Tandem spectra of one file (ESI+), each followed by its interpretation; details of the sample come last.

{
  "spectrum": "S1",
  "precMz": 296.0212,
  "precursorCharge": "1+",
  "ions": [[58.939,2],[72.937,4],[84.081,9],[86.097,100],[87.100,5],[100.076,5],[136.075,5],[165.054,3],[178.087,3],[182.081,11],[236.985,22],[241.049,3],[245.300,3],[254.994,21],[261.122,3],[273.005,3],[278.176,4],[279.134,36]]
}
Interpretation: Low-mass fragments fit 86.097 C5H12N+, 84.081 C5H10N+. Commonly read as 86.097 (leucine or isoleucine immonium), though other structures fit. tR 76 s.

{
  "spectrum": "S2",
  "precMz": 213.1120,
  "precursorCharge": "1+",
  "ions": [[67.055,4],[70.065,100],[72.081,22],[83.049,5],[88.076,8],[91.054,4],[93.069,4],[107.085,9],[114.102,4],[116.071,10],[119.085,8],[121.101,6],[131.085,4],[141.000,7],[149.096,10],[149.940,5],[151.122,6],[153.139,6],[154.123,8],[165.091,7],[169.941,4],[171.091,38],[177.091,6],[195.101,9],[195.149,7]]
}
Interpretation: Mass differences fit CH2O2 + H2O to 149.096. Low-mass fragments fit 171.091 C11H11N2+, 149.096 C10H13O+, 121.101 C9H13+, 119.085 C9H11+, 107.085 C8H11+, 88.076 C4H10NO+, 83.049 C5H7O+, 72.081 C4H10N+, 70.065 C4H8N+. Commonly read as 70.065 (proline immonium), though other structures fit. tR 78 s.

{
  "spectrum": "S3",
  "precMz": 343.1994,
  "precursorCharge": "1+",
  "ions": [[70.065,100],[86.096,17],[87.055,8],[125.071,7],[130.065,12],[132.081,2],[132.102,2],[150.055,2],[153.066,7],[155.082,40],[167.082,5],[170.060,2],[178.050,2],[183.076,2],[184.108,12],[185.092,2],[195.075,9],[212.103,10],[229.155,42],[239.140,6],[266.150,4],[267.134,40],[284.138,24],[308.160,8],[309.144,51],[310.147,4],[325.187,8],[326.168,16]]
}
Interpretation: Low-mass fragments fit 155.082 C7H11N2O2+, 153.066 C7H9N2O2+, 130.065 C9H8N+, 125.071 C6H9N2O+, 87.055 C3H7N2O+, 86.096 C5H12N+, 70.065 C4H8N+. Commonly read as 86.096 (leucine or isoleucine immonium), 70.065 (proline immonium), though other structures fit. tR 78 s.

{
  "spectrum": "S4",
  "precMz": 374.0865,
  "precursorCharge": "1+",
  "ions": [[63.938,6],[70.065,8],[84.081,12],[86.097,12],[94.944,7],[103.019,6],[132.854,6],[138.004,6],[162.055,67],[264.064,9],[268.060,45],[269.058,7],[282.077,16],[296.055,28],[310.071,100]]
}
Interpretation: Ion formula probably C18H16NO8+. tR 80 s.
Fragment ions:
- 70.065 C4H8N+
- 138.004 C2H4NO6+
- 162.055 C9H8NO2+
- 268.060 C15H10NO4+ (C3H6O4 lost)
- 296.055 C16H10NO5+ (C2H6O3 lost)
- 310.071 C17H12NO5+ (CH2O2 + H2O lost)

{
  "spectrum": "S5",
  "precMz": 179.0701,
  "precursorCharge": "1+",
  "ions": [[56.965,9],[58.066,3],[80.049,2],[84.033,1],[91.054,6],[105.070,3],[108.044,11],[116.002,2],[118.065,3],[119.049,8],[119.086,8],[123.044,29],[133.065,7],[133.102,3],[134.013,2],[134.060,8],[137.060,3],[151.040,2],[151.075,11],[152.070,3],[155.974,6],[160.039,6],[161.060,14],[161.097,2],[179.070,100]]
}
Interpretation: Likely formula C10H10O3 ([M+H]+, ion C10H11O3+). tR 80 s.
Candidates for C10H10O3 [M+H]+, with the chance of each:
- 14% 5,6-dihydroxy-2-methyl-2,3-dihydroinden-1-one, CC1Cc2cc(O)c(O)cc2C1=O
- 4% 3-(3,4-dihydroxyphenyl)-2-methylprop-2-enal, CC(C=O)=Cc1ccc(O)c(O)c1
- 3% 6,7-dihydroxy-3,4-dihydro-2H-naphthalen-1-one, O=C1CCCc2cc(O)c(O)cc21
- 79% something else
Fragment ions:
- 91.054 C7H7+ (C3H4O3 lost)
- 105.070 C8H9+ (C2H2O3 lost)
- 119.049 C8H7O+ (C2H4O2 lost)
- 123.044 C7H7O2+ (C3H4O lost)
- 133.065 C9H9O+ (CH2O2 lost)
- 137.060 C8H9O2+ (C2H2O lost)
- 151.040 C8H7O3+ (C2H4 lost)
- 151.075 C9H11O2+ (CO lost)
- 161.060 C10H9O2+ (H2O lost)
- 179.070 C10H11O3+ precursor

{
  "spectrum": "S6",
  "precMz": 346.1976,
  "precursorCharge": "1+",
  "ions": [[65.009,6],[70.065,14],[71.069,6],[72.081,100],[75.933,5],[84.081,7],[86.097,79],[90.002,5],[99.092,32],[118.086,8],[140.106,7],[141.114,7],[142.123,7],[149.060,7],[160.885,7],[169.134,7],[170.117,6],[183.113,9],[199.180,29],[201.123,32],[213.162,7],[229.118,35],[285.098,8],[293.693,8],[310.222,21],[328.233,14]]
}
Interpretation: Mass differences fit HCl to 310.222. Low-mass fragments fit 169.134 C9H17N2O+, 141.114 C6H13N4+, 118.086 C5H12NO2+, 99.092 C5H11N2+, 86.097 C5H12N+, 84.081 C5H10N+, 72.081 C4H10N+, 70.065 C4H8N+. Commonly read as 86.097 (leucine or isoleucine immonium), though other structures fit. tR 82 s.

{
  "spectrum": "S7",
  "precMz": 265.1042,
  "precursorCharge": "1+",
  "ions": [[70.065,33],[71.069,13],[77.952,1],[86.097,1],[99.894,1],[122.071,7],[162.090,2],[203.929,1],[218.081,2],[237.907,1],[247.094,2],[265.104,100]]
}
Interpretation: Low-mass fragments fit 122.071 C6H8N3+, 70.065 C4H8N+. Commonly read as 70.065 (proline immonium), though other structures fit. tR 82 s.

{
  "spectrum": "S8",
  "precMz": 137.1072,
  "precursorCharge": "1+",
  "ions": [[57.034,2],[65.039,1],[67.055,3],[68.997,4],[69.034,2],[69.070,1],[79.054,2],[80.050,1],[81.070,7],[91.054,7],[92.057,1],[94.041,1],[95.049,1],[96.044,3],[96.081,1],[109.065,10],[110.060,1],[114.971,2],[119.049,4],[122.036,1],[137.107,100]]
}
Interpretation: Likely formula C8H12N2 ([M+H]+, ion C8H13N2+). tR 83 s.

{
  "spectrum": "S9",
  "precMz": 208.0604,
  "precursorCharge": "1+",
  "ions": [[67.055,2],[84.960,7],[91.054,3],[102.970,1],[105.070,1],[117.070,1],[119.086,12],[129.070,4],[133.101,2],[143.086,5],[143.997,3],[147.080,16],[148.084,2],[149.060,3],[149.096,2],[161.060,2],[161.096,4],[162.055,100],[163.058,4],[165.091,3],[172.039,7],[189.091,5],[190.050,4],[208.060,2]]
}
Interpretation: Likely formula C10H9NO4 ([M+H]+, ion C10H10NO4+). tR 83 s.
Fragment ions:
- 162.055 C9H8NO2+ (CH2O2 lost)
- 172.039 C10H6NO2+ (2 H2O lost)
- 190.050 C10H8NO3+ (H2O lost)
- 208.060 C10H10NO4+ precursor

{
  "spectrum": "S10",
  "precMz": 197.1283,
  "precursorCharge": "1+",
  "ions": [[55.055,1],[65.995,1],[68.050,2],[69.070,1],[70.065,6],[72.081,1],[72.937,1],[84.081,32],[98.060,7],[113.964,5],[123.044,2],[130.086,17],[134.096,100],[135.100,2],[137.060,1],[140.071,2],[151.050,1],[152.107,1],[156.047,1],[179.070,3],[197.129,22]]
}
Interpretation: [M+H]+ of C10H16N2O2, probably alpha-Amino-1H-pyrrole-1-hexanoic acid, NC(CCCCn1cccc1)C(=O)O. Class: Carboxylic acids and derivatives. tR 88 s.
Candidates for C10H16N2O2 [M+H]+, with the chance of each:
- 70% alpha-Amino-1H-pyrrole-1-hexanoic acid, NC(CCCCn1cccc1)C(=O)O
- 30% something else
Fragment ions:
- 70.065 C4H8N+ (C6H9NO2 lost)
- 84.081 C5H10N+ (C5H7NO2 lost)
- 98.060 C5H8NO+ (C5H9NO lost)
- 130.086 C6H12NO2+ (C4H5N lost)
- 134.096 C9H12N+ (CH5NO2 lost)
- 197.129 C10H17N2O2+ precursor

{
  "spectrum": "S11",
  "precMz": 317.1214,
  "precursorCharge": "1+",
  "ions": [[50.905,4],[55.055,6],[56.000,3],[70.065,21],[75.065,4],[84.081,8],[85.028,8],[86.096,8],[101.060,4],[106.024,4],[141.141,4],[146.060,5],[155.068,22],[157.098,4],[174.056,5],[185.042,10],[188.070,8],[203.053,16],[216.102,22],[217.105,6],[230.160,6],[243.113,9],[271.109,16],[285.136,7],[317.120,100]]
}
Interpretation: Mass differences fit C6H10O5 to 155.068. Low-mass fragments fit 101.060 C5H9O2+, 86.096 C5H12N+, 85.028 C4H5O2+, 84.081 C5H10N+, 70.065 C4H8N+, 55.055 C4H7+. Commonly read as 86.096 (leucine or isoleucine immonium), 84.081 (lysine or pipecolate immonium), 70.065 (proline immonium), though other structures fit. tR 90 s.

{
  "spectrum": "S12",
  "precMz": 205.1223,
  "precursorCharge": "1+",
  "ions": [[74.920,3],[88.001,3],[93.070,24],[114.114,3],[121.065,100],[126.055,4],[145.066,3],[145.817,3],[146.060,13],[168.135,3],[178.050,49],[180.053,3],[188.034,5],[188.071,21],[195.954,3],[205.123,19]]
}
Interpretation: Ion formula probably C13H17O2+. This spectrum alone may not be enough to confirm it. tR 91 s.
Fragment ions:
- 93.070 C7H9+ (C6H8O2 lost)
- 121.065 C8H9O+ (C5H8O lost)
- 205.123 C13H17O2+ precursor

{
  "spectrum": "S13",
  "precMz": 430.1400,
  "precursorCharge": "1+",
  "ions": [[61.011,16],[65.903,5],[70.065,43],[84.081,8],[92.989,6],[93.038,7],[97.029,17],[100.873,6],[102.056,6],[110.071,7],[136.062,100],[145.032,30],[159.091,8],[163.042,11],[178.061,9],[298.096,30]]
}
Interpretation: Low-mass fragments fit 136.062 C5H6N5+, 110.071 C5H8N3+, 97.029 C5H5O2+, 84.081 C5H10N+, 70.065 C4H8N+. Commonly read as 136.062 (protonated adenine), 70.065 (proline immonium), though other structures fit. tR 92 s.

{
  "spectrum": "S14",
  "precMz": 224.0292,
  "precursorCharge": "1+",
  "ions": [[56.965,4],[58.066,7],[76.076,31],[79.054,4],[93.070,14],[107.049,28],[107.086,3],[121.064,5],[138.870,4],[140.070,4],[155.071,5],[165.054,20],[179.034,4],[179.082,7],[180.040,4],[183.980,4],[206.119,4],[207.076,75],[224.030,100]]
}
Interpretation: Unassigned. tR 94 s.

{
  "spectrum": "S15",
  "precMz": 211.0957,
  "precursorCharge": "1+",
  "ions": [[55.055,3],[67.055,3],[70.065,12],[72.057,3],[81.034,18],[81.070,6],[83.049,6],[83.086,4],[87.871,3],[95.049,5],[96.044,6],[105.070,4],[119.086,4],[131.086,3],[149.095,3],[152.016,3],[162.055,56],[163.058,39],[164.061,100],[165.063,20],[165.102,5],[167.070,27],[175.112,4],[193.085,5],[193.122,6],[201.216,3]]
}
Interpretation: Low-mass fragments fit 95.049 C6H7O+, 83.049 C5H7O+, 81.070 C6H9+, 81.034 C5H5O+, 70.065 C4H8N+. tR 95 s.

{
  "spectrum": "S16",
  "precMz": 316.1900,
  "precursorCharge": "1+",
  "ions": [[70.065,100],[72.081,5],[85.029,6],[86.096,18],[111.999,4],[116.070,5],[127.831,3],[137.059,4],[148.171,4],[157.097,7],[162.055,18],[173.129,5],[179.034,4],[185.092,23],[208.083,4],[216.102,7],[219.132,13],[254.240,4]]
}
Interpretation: Formula candidates: C19H26NO3+, score 0.77. The first would be C19H25NO3 as [M+H]+. Under C19H26NO3+: peaks explained: 216.102 C13H14NO2+, 162.055 C9H8NO2+, 137.059 C8H9O2+, 116.070 C5H10NO2+, 86.096 C5H12N+, 85.029 C4H5O2+, 72.081 C4H10N+, 70.065 C4H8N+. tR 96 s.

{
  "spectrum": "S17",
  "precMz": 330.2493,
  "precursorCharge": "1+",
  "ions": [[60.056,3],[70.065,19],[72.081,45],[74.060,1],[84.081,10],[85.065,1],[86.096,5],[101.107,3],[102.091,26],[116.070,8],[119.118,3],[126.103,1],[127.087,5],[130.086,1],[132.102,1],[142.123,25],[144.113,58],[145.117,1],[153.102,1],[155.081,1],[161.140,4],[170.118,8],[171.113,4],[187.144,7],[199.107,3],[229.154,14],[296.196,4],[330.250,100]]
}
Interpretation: Ion formula probably C15H32N5O3+. Class: Carboxylic acids and derivatives. tR 97 s.
Fragment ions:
- 70.065 C4H8N+
- 72.081 C4H10N+
- 84.081 C5H10N+
- 86.096 C5H12N+
- 101.107 C5H13N2+
- 102.091 C5H12NO+
- 116.070 C5H10NO2+
- 119.118 C5H15N2O+
- 127.087 C6H11N2O+
- 142.123 C8H16NO+ (C7H16N4O2 lost)
- 144.113 C6H14N3O+ (C9H18N2O2 lost)
- 161.140 C6H17N4O+ (C9H15NO2 lost)
- 170.118 C9H16NO2+ (C6H16N4O lost)
- 171.113 C8H15N2O2+ (C7H17N3O lost)
- 187.144 C9H19N2O2+ (C6H13N3O lost)
- 199.107 C9H15N2O3+ (C6H17N3 lost)
- 229.154 C11H21N2O3+ (C4H11N3 lost)
- 330.250 C15H32N5O3+ precursor

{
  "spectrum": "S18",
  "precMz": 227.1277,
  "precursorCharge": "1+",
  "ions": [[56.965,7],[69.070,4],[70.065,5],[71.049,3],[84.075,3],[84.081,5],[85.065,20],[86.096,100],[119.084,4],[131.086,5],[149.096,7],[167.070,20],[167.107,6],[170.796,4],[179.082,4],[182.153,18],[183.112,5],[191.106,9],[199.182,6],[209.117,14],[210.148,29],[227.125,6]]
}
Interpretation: Mass differences fit H2O to 209.117. Low-mass fragments fit 167.107 C10H15O2+, 149.096 C10H13O+, 86.096 C5H12N+, 85.065 C5H9O+, 84.081 C5H10N+, 70.065 C4H8N+. Commonly read as 86.096 (leucine or isoleucine immonium), though other structures fit. tR 97 s.

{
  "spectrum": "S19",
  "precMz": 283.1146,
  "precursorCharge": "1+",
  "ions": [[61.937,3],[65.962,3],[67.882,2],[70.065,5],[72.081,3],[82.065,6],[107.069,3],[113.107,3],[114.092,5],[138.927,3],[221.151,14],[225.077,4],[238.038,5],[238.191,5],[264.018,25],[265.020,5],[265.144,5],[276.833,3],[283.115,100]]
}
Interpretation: Low-mass fragments fit 113.107 C6H13N2+, 82.065 C5H8N+, 72.081 C4H10N+, 70.065 C4H8N+. Commonly read as 70.065 (proline immonium), though other structures fit. tR 99 s.

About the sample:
Organism: Homo sapiens
Instrument: Q Exactive
Preparation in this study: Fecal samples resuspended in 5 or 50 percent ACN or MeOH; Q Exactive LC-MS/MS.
Study design: A practice dataset for characterizing human fecal extracts. Feces were resuspended in different solvents (acetonitrile or methanol) at two concentrations (5 and 50), with solvent controls, blank injections, washes and a standard mix.
Material: feces
Extract: 5% methanol
Data set: Fecal characterization test dataset
MassIVE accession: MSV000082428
